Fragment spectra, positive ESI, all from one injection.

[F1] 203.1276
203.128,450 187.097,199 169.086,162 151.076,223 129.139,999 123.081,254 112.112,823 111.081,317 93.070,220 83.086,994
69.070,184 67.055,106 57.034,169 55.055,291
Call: Likely formula C10H18O4 ([M+H]+, ion C10H19O4+). This scan alone may not settle the call. Observed at 109 s.

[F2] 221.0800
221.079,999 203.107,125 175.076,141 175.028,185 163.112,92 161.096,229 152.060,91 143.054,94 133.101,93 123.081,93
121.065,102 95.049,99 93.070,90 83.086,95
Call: Neutral losses: CH2O2 to 175.076. Fragments with one fitting formula: 93.070 C7H9+, 83.086 C6H11+. No confident formula. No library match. Observed at 112 s.

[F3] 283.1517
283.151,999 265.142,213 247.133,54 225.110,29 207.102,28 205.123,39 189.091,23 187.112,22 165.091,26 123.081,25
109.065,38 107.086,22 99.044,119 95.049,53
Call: Neutral losses: H2O to 265.142. Best ion formula, uncertain: C13H24NaO5+. This scan alone may not settle the call. Observed at 112 s.

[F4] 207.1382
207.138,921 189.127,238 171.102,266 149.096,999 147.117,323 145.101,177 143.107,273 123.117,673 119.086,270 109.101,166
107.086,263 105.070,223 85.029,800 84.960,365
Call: Neutral losses: H2O to 189.127, C2H4O2 to 147.117. Fragment formulas: 149.096 C10H13O+, 147.117 C11H15+, 143.107 C8H15O2+, 123.117 C9H15+, 119.086 C9H11+, 85.029 C4H5O2+. Likely formula C13H18O2 ([M+H]+, ion C13H19O2+). Observed at 112 s.

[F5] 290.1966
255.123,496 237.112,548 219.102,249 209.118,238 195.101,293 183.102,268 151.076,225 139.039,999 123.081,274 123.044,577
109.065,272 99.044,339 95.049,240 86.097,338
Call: Likely formula C14H27NO5 ([M+H]+, ion C14H28NO5+). This scan alone may not settle the call. Observed at 113 s.

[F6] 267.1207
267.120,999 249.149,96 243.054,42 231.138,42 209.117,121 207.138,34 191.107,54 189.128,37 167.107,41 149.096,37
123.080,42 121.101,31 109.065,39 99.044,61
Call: Likely formula C12H20O5 ([M+Na]+, ion C12H20NaO5+). Observed at 113 s.

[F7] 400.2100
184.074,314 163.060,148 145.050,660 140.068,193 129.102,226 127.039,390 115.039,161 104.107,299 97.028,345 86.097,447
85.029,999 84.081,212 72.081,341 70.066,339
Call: Fragments with one fitting formula: 104.107 C5H14NO+, 86.097 C5H12N+, 85.029 C4H5O2+, 72.081 C4H10N+, 70.066 C4H8N+. Possible markers: 104.107 (choline), 70.066 (proline immonium). Candidate ion formulas, none certain: C23H30NO5+, score 0.12. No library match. Observed at 114 s.

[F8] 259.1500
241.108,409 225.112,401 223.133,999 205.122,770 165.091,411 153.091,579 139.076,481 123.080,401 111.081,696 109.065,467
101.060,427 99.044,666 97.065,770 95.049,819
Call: No confident formula. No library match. Observed at 114 s.

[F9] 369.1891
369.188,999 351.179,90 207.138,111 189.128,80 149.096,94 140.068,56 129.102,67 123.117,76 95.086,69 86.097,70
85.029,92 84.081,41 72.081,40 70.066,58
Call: Neutral losses: H2O to 351.179. Fragments with one fitting formula: 123.117 C9H15+, 95.086 C7H11+, 86.097 C5H12N+, 85.029 C4H5O2+, 70.066 C4H8N+. Possible markers: 86.097 (leucine or isoleucine immonium), 70.066 (proline immonium). No confident formula. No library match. Observed at 114 s.

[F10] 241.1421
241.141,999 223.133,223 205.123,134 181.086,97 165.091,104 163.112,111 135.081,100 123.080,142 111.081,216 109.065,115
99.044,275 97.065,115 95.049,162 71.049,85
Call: Candidate ion formulas, none certain: C13H21O4+, score 0.90. The first would be C13H20O4 as [M+H]+. Assuming C13H21O4+: fragments: 223.133 C13H19O3+, 205.123 C13H17O2+, 111.081 C7H11O+, 99.044 C5H7O2+, 97.065 C6H9O+, 95.049 C6H7O+. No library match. Observed at 116 s.

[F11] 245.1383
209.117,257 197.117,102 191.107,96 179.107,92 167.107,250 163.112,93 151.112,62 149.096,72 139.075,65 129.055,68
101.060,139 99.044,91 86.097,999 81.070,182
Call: Neutral losses: 2 H2O to 209.117. Fragments with one fitting formula: 86.097 C5H12N+, 81.070 C6H9+. Possible markers: 86.097 (leucine or isoleucine immonium). No confident formula. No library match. Observed at 116 s.

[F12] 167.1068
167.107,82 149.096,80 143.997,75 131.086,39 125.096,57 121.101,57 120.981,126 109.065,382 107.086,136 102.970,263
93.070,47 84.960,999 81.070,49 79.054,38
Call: Neutral losses: C2H4O2 to 107.086. Likely formula C10H14O2 ([M+H]+, ion C10H15O2+). Some main peaks are unassigned, so the spectrum may be mixed. Observed at 117 s.

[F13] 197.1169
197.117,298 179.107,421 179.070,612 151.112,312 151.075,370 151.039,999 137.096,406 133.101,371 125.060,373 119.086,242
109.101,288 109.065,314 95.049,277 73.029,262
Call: Neutral losses: H2O to 179.107, CH2O2 to 151.112, C2H6O to 151.075, C2H4O2 to 137.096. Fragment formulas: 179.107 C11H15O2+, 151.112 C10H15O+, 151.075 C9H11O2+, 137.096 C9H13O+, 125.060 C7H9O2+, 109.065 C7H9O+. Ion formula C11H17O3+; adduct and structure open. Observed at 117 s.

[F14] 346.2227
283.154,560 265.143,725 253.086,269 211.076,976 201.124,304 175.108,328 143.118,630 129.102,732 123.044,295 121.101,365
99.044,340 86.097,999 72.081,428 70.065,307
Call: Likely formula C17H31NO6 ([M+H]+, ion C17H32NO6+). This scan alone may not settle the call. Observed at 118 s.

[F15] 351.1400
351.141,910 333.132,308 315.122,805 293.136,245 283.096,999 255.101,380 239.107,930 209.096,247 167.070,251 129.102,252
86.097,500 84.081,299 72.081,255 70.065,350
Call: Likely calcium adduct ion: CaC18H28O2Cl+. Observed at 118 s.

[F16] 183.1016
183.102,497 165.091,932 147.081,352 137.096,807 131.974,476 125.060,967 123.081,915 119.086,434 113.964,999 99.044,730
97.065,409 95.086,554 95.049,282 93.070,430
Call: Neutral losses: H2O to 165.091, 2 H2O to 147.081, CH2O2 to 137.096, CH2O2 + H2O to 119.086. Main product ions: 165.091 C10H13O2+, 137.096 C9H13O+, 125.060 C7H9O2+, 99.044 C5H7O2+. Likely formula C10H14O3 ([M+H]+, ion C10H15O3+). Observed at 120 s.

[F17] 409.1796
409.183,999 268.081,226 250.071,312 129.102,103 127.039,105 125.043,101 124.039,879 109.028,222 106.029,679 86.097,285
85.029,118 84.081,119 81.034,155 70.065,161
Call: Fragments with one fitting formula: 86.097 C5H12N+, 85.029 C4H5O2+, 84.081 C5H10N+, 81.034 C5H5O+, 70.065 C4H8N+. Possible markers: 86.097 (leucine or isoleucine immonium), 70.065 (proline immonium). Candidate ion formulas, none certain: C20H29N2O5S+, score 0.20. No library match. Observed at 122 s.

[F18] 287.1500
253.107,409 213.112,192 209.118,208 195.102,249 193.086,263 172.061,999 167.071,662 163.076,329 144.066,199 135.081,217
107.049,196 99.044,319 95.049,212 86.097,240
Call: Fragments with one fitting formula: 135.081 C9H11O+, 107.049 C7H7O+, 86.097 C5H12N+. Possible markers: 86.097 (leucine or isoleucine immonium). No confident formula. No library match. Observed at 122 s.

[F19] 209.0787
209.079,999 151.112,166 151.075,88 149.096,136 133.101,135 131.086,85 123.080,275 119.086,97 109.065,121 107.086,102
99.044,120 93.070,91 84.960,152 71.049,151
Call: Fragments with one fitting formula: 107.086 C8H11+, 93.070 C7H9+, 71.049 C4H7O+. No confident formula. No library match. Observed at 123 s.

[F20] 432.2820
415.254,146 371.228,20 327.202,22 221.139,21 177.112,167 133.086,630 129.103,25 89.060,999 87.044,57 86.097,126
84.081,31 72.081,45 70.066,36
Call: Neutral losses: NH3 to 415.254. Likely Nonaethylene glycol, OCCOCCOCCOCCOCCOCCOCCOCCOCCO (C18H38O10, [M+NH4]+). Class: Organooxygen compounds. Observed at 124 s.
Chance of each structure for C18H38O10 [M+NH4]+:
  0.87 Nonaethylene glycol, OCCOCCOCCOCCOCCOCCOCCOCCOCCO
  0.13 none of these

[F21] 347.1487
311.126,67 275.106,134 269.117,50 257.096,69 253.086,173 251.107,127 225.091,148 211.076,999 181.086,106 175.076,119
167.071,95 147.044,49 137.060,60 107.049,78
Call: Fragments: 275.106 C19H15O2+, 253.086 C16H13O3+, 251.107 C17H15O2+, 225.091 C15H13O2+, 211.076 C14H11O2+, 175.076 C11H11O2+. Tentatively Oc1ccc2cc1-c1cc(ccc1O)CC(O)C(O)CC(O)C(O)C2 or a related isomer (C19H22O6, [M+H]+). Observed at 125 s.
Chance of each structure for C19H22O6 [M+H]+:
  0.35 Oc1ccc2cc1-c1cc(ccc1O)CC(O)C(O)CC(O)C(O)C2
  0.08 Oc1ccc2cc1-c1cc(ccc1O)CC(O)C(O)C(O)CC(O)C2
  0.57 none of these

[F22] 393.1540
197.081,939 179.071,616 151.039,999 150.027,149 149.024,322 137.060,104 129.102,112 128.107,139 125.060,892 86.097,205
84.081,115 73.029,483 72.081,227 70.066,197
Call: Possibly a dimer of the ion at 197.081. Fragments with one fitting formula: 128.107 C7H14NO+, 86.097 C5H12N+, 73.029 C3H5O2+, 72.081 C4H10N+, 70.066 C4H8N+. Possible markers: 70.066 (proline immonium). No confident formula. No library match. Observed at 128 s.

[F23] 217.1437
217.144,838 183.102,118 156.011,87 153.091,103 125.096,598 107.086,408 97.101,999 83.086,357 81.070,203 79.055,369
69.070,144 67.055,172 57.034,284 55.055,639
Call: Tentatively the lipid MG 8:1 (C11H20O4, [M+H]+). Observed at 128 s.

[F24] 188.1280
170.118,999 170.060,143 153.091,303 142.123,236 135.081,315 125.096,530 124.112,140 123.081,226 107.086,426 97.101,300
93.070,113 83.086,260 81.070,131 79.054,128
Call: Neutral losses: H2O to 170.118, H2O + NH3 to 153.091, CH2O2 to 142.123, CH2O2 + H2O to 124.112. [M+H]+ of C9H17NO3; best candidate, uncertain: 9-amino-9-oxononanoic acid, NC(=O)CCCCCCCC(=O)O. Class: Fatty Acyls. Observed at 129 s.
Chance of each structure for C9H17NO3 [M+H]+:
  0.51 9-amino-9-oxononanoic acid, NC(=O)CCCCCCCC(=O)O
  0.07 8-amino-7-oxononanoic acid, CC(N)C(=O)CCCCCC(=O)O
  0.05 8-amino-2-methyl-8-oxooctanoic acid, CC(CCCCCC(N)=O)C(=O)O
  0.37 none of these

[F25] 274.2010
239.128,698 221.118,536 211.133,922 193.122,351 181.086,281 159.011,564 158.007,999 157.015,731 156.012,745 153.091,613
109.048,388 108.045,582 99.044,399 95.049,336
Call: Best ion formula, uncertain: C14H28NO4+. This scan alone may not settle the call. Observed at 129 s.

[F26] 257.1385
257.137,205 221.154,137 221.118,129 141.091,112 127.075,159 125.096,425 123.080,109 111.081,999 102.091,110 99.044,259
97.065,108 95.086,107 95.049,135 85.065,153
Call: Neutral losses: 2 H2O to 221.118, C6H10O4 to 111.081, C6H10O5 to 95.086. Best ion formula, uncertain: C13H21O5+. This scan alone may not settle the call. Observed at 130 s.

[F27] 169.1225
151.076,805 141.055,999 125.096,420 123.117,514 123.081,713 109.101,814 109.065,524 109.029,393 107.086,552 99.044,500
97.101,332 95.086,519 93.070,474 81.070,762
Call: Neutral losses: CH2O2 to 123.117, C2H4O2 to 109.101. Assigned ions: 123.117 C9H15+, 109.101 C8H13+, 109.065 C7H9O+, 107.086 C8H11+, 95.086 C7H11+, 81.070 C6H9+. Likely formula C10H16O2 ([M+H]+, ion C10H17O2+). Observed at 130 s.

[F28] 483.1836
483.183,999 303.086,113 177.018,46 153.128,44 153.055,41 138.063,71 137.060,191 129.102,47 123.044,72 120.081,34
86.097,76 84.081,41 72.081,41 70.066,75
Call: Fragments with one fitting formula: 120.081 C8H10N+, 86.097 C5H12N+, 84.081 C5H10N+, 72.081 C4H10N+, 70.066 C4H8N+. Possible markers: 120.081 (phenylalanine immonium), 84.081 (lysine or pipecolate immonium), 70.066 (proline immonium). No confident formula. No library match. Observed at 130 s.

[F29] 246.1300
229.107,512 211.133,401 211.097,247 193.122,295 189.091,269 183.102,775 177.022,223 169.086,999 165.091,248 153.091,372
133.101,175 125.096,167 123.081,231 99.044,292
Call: No confident formula. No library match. Observed at 131 s.

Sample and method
Organism: Homo sapiens
MS platform: Q Exactive
Method: C18 positive ESI, Q Exactive
Clinical group: healthy
Material: vagina
Extract: ethanol-water (9:1)
Data set: Amerindians UrbanizationGradient
Tags: feces, urine, skin, urban
